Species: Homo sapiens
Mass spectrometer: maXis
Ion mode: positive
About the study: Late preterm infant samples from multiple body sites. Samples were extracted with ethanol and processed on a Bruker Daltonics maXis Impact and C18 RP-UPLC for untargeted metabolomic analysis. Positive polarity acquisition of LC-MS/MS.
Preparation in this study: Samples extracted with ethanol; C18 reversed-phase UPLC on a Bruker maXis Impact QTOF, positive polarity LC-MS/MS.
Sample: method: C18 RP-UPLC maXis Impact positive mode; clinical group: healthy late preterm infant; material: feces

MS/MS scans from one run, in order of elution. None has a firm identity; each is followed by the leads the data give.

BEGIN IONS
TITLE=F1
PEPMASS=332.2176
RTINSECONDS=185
86.096 44 C5H12N+
87.055 3
105.034 15 C7H5O+
128.107 19 C7H14NO+
130.066 5 C9H8N+
132.100 3
149.060 75 C9H9O2+ (loss of C6H21N3O3)
150.063 6
158.061 8 C10H8NO+ (loss of C5H22N2O4)
173.129 100 C8H17N2O2+ (loss of C7H13NO3)
174.131 7
175.086 12 C10H11N2O+ (loss of C5H19NO4)
201.126 3
221.093 7
END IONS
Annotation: [M+H]+ of C15H29N3O5; a weak lead is Ser-Leu-Ile, CCC(C)C(NC(=O)C(CC(C)C)NC(=O)C(N)CO)C(=O)O or something close to it. Likely class: Carboxylic acids and derivatives.
Possible structures for C15H29N3O5 [M+H]+ (probability): Ser-Leu-Leu, CC(C)CC(NC(=O)C(CC(C)C)NC(=O)C(N)CO)C(=O)O, p=0.15; Ser-Ile-Leu, CCC(C)C(NC(=O)C(N)CO)C(=O)NC(CC(C)C)C(=O)O, p=0.05; Ser-Leu-Ile, CCC(C)C(NC(=O)C(CC(C)C)NC(=O)C(N)CO)C(=O)O, p=0.04; Ser-Ile-Ile, CCC(C)C(NC(=O)C(NC(=O)C(N)CO)C(C)CC)C(=O)O, p=0.04; something else, p=0.72

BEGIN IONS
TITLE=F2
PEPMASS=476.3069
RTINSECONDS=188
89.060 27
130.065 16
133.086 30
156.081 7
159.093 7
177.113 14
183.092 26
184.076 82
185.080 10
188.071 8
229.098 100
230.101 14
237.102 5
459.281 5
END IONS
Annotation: By mass alone: 156.081 C11H10N+, 130.065 C9H8N+, 89.060 C4H9O2+.

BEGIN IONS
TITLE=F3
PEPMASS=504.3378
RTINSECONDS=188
86.097 27
133.086 21 C6H13O3+
164.108 31 C10H14NO+
205.087 18 C12H13O3+
212.129 50 C11H18NO3+
213.124 24
230.139 100 C11H20NO4+
248.150 17 C11H22NO5+
277.192 73
305.186 18
307.202 23
325.212 33
422.266 45
452.277 19
END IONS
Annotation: Ion formula C22H50NO11+; adduct and structure open. Likely class: Organooxygen compounds. This scan alone may not settle the call.

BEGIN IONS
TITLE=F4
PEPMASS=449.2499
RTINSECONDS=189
86.097 11 C5H12N+
135.068 10
140.107 11 C8H14NO+
178.123 100 C11H16NO+
179.126 12
186.113 17 C9H16NO3+
194.118 31 C11H16NO2+
236.129 11 C13H18NO3+
254.139 16 C13H20NO4+ (loss of C7H17NO5)
272.150 71 C13H22NO5+ (loss of C7H15NO4)
273.154 11
335.197 20 C18H27N2O4+ (loss of C2H10O5)
395.219 25 C20H31N2O6+ (loss of 3 H2O)
413.229 10 C20H33N2O7+ (loss of 2 H2O)
END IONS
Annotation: Likely formula C20H36N2O9 ([M+H]+, ion C20H37N2O9+). Likely class: Carboxylic acids and derivatives.

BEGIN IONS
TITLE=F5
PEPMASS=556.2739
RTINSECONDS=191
116.070 1 C5H10NO2+
181.050 2
213.124 9
214.127 2
230.091 1
235.106 3
316.165 2
362.169 4
459.221 20
460.225 5
461.228 1
512.283 1 C25H39N5NaO5+ (loss of CO2)
528.252 1
556.274 100 C26H39N5NaO7+ (precursor)
END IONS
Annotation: Likely formula C26H39N5O7 ([M+Na]+, ion C26H39N5NaO7+).

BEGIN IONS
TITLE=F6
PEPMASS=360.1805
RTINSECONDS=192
86.096 11 C5H12N+
91.054 53 C7H7+
92.058 6
105.033 25 C7H5O+
120.081 11 C8H10N+
163.076 36 C10H11O2+ (loss of C10H15NO3)
170.060 100 C11H8NO+ (loss of C9H18O4)
171.064 11
181.099 11
201.123 18
202.144 7 C10H20NO3+ (loss of C10H6O2)
342.172 46 C20H24NO4+ (loss of H2O)
343.176 6
358.249 7
END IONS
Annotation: Likely formula C20H25NO5 ([M+H]+, ion C20H26NO5+). Likely class: Benzene and substituted derivatives. This scan alone may not settle the call.
Possible structures for C20H25NO5 [M+H]+ (probability): 2-[(dibenzylamino)methyl]oxane-2,3,4,5-tetrol, OC1COC(O)(CN(Cc2ccccc2)Cc2ccccc2)C(O)C1O, p=0.21; 1-(dibenzylamino)-3,4,5,6-tetrahydroxyhexan-2-one, O=C(CN(Cc1ccccc1)Cc1ccccc1)C(O)C(O)C(O)CO, p=0.08; CC1C(=O)OC2OC3(C)CCC4N(Cc5ccccc5)CCC1C24OO3, p=0.05; 3-(dibenzylamino)-6-(hydroxymethyl)oxane-2,4,5-triol, OCC1OC(O)C(N(Cc2ccccc2)Cc2ccccc2)C(O)C1O, p=0.05; something else, p=0.61

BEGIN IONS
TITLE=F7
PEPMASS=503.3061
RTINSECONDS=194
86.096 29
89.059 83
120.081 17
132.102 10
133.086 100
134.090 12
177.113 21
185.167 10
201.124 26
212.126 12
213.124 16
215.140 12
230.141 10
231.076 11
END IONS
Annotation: By mass alone: 120.081 C8H10N+, 89.059 C4H9O2+, 86.096 C5H12N+.

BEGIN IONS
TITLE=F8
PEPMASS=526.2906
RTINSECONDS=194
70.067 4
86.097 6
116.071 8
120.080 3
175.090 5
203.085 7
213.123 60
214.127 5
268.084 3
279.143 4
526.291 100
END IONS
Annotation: By mass alone: 116.071 C5H10NO2+, 86.097 C5H12N+.

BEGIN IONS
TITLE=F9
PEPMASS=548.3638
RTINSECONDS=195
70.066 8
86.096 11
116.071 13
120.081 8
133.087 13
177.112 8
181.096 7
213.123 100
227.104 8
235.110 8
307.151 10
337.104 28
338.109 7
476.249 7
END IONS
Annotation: Best ion formula, uncertain: C24H54NO12+. This scan alone may not settle the call. Some main peaks are unassigned, so the spectrum may be mixed.

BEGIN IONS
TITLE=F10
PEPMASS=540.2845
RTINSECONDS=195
70.065 4
86.095 3
113.070 3
116.071 11 C5H10NO2+
144.048 3
159.095 6 C7H15N2S+
181.050 3
187.090 14 C8H15N2OS+
213.124 100 C10H17N2O3+
214.127 16
215.085 16
215.131 3
216.090 3
481.263 10
END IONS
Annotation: Likely formula C25H41N5O6S ([M+H]+, ion C25H42N5O6S+).

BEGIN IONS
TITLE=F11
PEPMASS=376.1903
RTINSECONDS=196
84.080 6 C5H10N+
86.096 100 C5H12N+
87.101 5
98.060 7 C5H8NO+
104.054 47 C4H10NS+
110.070 6 C5H8N3+
137.061 6 C8H9O2+
146.064 45 C6H12NOS+
149.061 21 C9H9O2+
181.049 8 C9H9O4+ (loss of C7H21N3OS)
183.111 6
201.125 7
203.139 27 C9H19N2O3+ (loss of C7H11NO2S)
207.064 9
END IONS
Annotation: Best ion formula, uncertain: C16H30N3O5S+.

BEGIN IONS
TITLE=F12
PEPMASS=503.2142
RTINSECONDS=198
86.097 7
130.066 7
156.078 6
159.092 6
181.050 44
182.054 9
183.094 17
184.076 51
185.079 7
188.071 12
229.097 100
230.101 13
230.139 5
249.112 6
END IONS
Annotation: By mass alone: 130.066 C9H8N+, 86.097 C5H12N+.

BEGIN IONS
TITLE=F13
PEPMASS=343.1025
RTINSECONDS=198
86.096 8
105.033 27 C7H5O+
123.043 3
125.061 4
140.047 7
140.143 5
153.055 8 C8H9O3+ (loss of C7H10O6)
155.070 4
163.076 27 C10H11O2+ (loss of C5H8O7)
171.066 5 C8H11O4+ (loss of C7H8O5)
181.050 100 C9H9O4+ (loss of C6H10O5)
182.054 9
185.167 5
341.194 3
END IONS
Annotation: [M+H-H2O]+ of C15H20O10; a weak lead is COc1cc(C(=O)OCC2OC(O)C(O)C(O)C2O)cc(OC)c1O or something close to it.
Possible structures for C15H20O10 [M+H-H2O]+ (probability): COc1cc(C(=O)OCC2OC(O)C(O)C(O)C2O)cc(OC)c1O, p=0.30; Benzoic acid + 1O, 2MeO, O-Hex, COc1cc(C(=O)OC2OC(CO)C(O)C(O)C2O)cc(OC)c1O, p=0.08; COc1cc(C(=O)OC2C(O)OC(CO)C(O)C2O)cc(OC)c1O, p=0.05; COc1cc(C(=O)OC2C(O)C(O)OC(CO)C2O)cc(OC)c1O (in silico), p=0.04; something else, p=0.53

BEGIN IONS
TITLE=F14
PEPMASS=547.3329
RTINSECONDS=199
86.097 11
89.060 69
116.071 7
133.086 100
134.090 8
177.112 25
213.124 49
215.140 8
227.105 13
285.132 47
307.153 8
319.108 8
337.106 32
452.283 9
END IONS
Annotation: By mass alone: 116.071 C5H10NO2+, 89.060 C4H9O2+, 86.097 C5H12N+.

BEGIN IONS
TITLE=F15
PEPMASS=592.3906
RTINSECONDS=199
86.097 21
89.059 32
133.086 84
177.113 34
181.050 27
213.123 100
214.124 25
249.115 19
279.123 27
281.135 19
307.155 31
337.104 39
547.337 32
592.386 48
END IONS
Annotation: Best ion formula, uncertain: C26H58NO13+. This scan alone may not settle the call.
